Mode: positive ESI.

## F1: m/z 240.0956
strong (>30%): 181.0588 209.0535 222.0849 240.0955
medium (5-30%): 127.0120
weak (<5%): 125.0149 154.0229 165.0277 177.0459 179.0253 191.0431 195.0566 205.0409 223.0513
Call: Tentative composition C13H17ClNO+. The selected precursor is its M+2 isotope peak. Eluted at 561 s.

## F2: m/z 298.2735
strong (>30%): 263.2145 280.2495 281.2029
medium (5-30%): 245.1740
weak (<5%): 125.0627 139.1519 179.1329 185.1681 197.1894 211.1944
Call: Tentative composition C18H36NO2+. A better scan would help confirm this. Much of the strong signal is not assigned to this ion. Eluted at 568 s.

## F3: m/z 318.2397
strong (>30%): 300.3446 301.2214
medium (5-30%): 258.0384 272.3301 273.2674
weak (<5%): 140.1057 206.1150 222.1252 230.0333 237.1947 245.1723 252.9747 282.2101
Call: Composition C18H33NNaO2+; not identified further. This ion alone may not settle the call. Eluted at 572 s.

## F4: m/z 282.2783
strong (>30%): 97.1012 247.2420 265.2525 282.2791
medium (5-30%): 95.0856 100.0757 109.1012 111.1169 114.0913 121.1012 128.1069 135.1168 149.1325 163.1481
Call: Fragment formulas: 265.2525 C18H33O+, 247.2420 C18H31+, 135.1168 C10H15+, 97.1012 C7H13+. A weak lead: FA 18:1 amide, C18H35NO, [M+H]+. Confidence 0.53. Eluted at 576 s.

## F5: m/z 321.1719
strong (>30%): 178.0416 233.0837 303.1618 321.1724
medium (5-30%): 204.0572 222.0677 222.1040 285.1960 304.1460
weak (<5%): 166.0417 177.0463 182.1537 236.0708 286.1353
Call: Peaks explained: 303.1618 C18H24ClN2+, 233.0837 C13H14ClN2+. C18H26ClN2O+; most likely C18H25ClN2O as [M+H]+. No structure assigned. Confidence 0.89. Eluted at 578 s.

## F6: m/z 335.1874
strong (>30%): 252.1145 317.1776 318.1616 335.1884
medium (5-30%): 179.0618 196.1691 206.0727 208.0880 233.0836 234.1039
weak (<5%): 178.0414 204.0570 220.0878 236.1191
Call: C19H28ClN2O+; most likely C19H27ClN2O as [M+H]+. No structure assigned. Confidence 0.88. Eluted at 586 s.

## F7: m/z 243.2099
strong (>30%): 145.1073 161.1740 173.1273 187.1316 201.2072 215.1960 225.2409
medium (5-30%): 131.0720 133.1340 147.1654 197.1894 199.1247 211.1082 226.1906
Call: Tentative composition C18H27+. This ion alone may not settle the call. Much of the strong signal is not assigned to this ion. Eluted at 589 s.

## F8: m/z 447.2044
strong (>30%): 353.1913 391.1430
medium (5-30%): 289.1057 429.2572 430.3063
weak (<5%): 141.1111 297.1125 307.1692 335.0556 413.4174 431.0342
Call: Formula candidates: C22H31N4O4S+, score 0.19. Losses from the precursor: C4H8 to 391.1430. Eluted at 596 s.

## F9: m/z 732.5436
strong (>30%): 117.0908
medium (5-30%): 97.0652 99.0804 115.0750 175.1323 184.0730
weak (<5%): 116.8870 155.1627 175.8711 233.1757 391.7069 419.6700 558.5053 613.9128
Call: Main product ions: 175.1323 C9H19O3+, 117.0908 C6H13O2+, 115.0750 C6H11O2+, 99.0804 C6H11O+, 97.0652 C6H9O+. Likely PPG (12), CC(O)COC(C)COC(C)COC(C)COC(C)COC(C)COC(C)COC(C)COC(C)COC(C)COC(C)COC(C)CO (C36H74O13, [M+NH4]+). Confidence 0.85. Eluted at 612 s.
Ranked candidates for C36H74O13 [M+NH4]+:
- PPG (12), CC(O)COC(C)COC(C)COC(C)COC(C)COC(C)COC(C)COC(C)COC(C)COC(C)COC(C)COC(C)CO (0.85)
- something else (0.15)

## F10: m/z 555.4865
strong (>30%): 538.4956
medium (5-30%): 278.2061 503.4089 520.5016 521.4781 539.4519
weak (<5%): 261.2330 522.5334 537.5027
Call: Tentative composition C36H63N2O2+. A better scan would help confirm this. Much of the strong signal is not assigned to this ion. Eluted at 617 s.

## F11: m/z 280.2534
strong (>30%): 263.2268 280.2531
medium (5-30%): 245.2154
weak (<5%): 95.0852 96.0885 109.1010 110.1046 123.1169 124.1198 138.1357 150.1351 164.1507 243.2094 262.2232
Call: Losses from the precursor: NH3 to 263.2268. Eluted at 617 s.

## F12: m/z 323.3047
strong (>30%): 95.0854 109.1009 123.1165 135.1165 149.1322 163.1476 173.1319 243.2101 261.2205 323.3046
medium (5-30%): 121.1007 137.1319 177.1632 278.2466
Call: Tentative composition C20H39N2O+. This ion alone may not settle the call. Confidence 0.71. Eluted at 621 s.

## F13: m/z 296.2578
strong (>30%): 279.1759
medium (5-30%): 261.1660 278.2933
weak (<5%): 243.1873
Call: Composition C18H34NO2+; not identified further. A better scan would help confirm this. Much of the strong signal is not assigned to this ion. Eluted at 627 s.

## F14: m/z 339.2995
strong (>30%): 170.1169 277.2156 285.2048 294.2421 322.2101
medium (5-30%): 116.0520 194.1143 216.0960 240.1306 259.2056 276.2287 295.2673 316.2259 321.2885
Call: Tentative composition C20H39N2O2+. A better scan would help confirm this. Eluted at 634 s.

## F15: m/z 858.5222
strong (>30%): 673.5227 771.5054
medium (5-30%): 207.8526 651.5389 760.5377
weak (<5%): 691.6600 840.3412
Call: Composition C46H78NNaO10P+; not identified further. This ion alone may not settle the call. Eluted at 640 s.

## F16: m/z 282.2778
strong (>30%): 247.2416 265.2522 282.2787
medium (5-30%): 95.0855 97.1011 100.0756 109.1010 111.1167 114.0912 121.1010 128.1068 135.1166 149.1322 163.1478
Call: Fragments: 265.2522 C18H33O+, 247.2416 C18H31+, 149.1322 C11H17+, 135.1166 C10H15+, 114.0912 C6H12NO+, 97.1011 C7H13+. A weak lead: FA 18:1 amide, C18H35NO, [M+H]+. Confidence 0.53. Eluted at 643 s.

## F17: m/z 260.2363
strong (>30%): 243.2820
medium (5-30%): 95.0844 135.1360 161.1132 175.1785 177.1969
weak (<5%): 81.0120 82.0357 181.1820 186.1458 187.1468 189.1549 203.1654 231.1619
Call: Composition C18H30N+; not identified further. A better scan would help confirm this. Much of the strong signal is not assigned to this ion. Eluted at 647 s.

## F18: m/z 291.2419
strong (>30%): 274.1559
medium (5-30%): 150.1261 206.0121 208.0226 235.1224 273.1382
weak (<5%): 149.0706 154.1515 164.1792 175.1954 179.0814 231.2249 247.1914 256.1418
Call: Composition C18H31N2O+; not identified further. A better scan would help confirm this. Much of the strong signal is not assigned to this ion. Eluted at 650 s.

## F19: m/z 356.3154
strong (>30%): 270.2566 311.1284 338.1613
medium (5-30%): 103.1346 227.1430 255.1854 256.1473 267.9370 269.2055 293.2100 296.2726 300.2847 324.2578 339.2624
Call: Tentative composition C21H42NO3+. A better scan would help confirm this. Much of the strong signal is not assigned to this ion. Eluted at 653 s.

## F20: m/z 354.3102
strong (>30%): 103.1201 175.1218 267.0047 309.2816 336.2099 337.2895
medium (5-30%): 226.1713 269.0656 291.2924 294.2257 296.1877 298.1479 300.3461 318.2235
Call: Tentative composition C20H40N3O2+. A better scan would help confirm this. Much of the strong signal is not assigned to this ion. Eluted at 656 s.

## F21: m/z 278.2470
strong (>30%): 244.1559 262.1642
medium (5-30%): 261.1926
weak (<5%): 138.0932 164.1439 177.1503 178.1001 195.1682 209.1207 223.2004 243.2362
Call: Composition C18H32NO+; not identified further. A better scan would help confirm this. Much of the strong signal is not assigned to this ion. Eluted at 657 s.

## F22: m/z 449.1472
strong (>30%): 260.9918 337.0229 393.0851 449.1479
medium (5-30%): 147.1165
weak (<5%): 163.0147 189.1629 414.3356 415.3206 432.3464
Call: Formula candidates: C19H31O8P2+, score 0.34; C24H27NaO5P+, score 0.15. Losses from the precursor: C4H8 to 393.0851. Fragments with one fitting formula: 147.1165 C11H15+. Eluted at 659 s.

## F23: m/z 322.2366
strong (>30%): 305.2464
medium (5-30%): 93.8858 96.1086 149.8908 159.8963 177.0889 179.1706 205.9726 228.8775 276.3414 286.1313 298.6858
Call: Tentative composition C19H32NO3+. Eluted at 664 s.

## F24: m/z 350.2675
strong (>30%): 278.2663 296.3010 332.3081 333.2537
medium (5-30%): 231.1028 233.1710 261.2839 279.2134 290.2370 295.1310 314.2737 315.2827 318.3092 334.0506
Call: Tentative composition C21H36NO3+. Much of the strong signal is not assigned to this ion. Eluted at 674 s.

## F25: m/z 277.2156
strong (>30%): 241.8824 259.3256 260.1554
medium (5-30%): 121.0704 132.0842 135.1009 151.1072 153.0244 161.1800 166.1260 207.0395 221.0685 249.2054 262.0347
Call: Composition C18H29O2+; not identified further. A better scan would help confirm this. Much of the strong signal is not assigned to this ion. Eluted at 684 s.

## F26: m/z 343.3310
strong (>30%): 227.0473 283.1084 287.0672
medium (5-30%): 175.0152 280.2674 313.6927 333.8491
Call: Tentative composition C20H43N2O2+. A better scan would help confirm this. Eluted at 685 s.

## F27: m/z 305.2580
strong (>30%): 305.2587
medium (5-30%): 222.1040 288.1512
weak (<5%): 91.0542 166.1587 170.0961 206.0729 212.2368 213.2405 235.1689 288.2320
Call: Composition C19H33N2O+; not identified further. A better scan would help confirm this. Eluted at 687 s.

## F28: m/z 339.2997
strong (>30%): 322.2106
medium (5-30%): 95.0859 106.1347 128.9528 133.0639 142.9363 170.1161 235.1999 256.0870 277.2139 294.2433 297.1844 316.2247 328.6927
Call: Composition C20H39N2O2+; not identified further. A better scan would help confirm this. Eluted at 695 s.

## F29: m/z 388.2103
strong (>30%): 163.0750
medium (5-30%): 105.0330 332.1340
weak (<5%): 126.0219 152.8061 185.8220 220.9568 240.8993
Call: Assigned ions: 163.0750 C10H11O2+, 105.0330 C7H5O+. Tentative composition C22H30NO5+. Confidence 0.74. Eluted at 696 s.

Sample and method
Source: Mus musculus
Instrument: LTQ Orbitrap Velos
Extract: MPLEx chloroform/methanol, lipid phase
Method: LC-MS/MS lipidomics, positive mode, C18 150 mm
Time: 2 days
Strain: C57BL/6J
Treatment: mock (PBS)
Material: brain cortex
Data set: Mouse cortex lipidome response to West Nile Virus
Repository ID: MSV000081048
